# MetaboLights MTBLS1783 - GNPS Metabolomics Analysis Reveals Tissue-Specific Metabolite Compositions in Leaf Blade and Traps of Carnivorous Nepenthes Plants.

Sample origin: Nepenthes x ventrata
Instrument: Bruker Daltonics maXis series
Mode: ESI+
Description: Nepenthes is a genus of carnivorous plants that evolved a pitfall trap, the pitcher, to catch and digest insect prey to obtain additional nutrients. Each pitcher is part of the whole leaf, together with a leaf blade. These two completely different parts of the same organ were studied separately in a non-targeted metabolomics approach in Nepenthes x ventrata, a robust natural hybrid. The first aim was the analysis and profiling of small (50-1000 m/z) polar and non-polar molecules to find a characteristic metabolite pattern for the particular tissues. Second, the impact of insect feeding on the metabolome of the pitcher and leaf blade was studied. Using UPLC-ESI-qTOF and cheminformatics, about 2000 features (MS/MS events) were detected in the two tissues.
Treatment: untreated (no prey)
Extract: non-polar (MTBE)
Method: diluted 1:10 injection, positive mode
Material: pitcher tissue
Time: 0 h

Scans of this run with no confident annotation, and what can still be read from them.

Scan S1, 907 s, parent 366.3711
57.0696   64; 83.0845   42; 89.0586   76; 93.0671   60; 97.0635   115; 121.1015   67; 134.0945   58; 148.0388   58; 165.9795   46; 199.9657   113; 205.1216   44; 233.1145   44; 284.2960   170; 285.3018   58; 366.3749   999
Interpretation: Low-mass fragments fit 121.1015 C9H13+, 57.0696 C4H9+.

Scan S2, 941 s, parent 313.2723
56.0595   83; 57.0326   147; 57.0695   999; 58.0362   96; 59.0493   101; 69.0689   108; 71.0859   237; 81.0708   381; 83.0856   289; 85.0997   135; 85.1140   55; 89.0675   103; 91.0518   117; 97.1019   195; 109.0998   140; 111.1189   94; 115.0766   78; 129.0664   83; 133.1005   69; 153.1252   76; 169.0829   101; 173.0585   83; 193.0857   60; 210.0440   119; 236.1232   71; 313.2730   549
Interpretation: The ion is C19H37O3+.
Annotated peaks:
57.0326 C3H5O+
57.0695 C4H9+
59.0493 C3H7O+
69.0689 C5H9+
71.0859 C5H11+
83.0856 C6H11+
97.1019 C7H13+
133.1005 C10H13+
313.2730 C19H37O3+ precursor

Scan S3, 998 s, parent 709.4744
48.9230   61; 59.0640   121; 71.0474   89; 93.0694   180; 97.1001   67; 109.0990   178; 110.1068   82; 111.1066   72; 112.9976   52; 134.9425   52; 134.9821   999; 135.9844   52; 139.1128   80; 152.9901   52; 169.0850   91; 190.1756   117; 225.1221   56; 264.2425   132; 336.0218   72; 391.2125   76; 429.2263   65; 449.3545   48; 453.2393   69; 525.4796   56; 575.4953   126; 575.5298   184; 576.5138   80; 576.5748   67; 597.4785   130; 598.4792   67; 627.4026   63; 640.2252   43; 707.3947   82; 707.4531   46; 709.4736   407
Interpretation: Ion C38H71NaO8P+, likely [M+Na]+ of C38H71O8P; structure open. Class: Glycerophospholipids.
Ranked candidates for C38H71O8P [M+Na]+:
CCCCC=CCC=CCCCCCCCC(=O)OC(COC(=O)CCCCCCCCCCCCCCCC)COP(=O)(O)OC: 6%
CCCCCC=CCC=CCCCCCCCCCC(=O)OC(COC(=O)CCCCCCCCCCCCC)COP(=O)(O)OC: 5%
CCCC=CCCCCCCCC(=O)OCC(COP(=O)(O)OC)OC(=O)CCCCCCCCCC=CCCCCCCCCC: 5%
CCCCCC=CCC=CCCCCCCCC(=O)OC(COC(=O)CCCCCCCCCCCCCCC)COP(=O)(O)OC: 5%
CCCCCCC=CCC=CCCCCCCCCCC(=O)OC(COC(=O)CCCCCCCCCCCC)COP(=O)(O)OC: 5%
none of these: 74%
Annotated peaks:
93.0694 C7H9+
97.1001 C7H13+
134.9821 CH5NaO4P+
169.0850 C9H13O3+
709.4736 C38H71NaO8P+ precursor
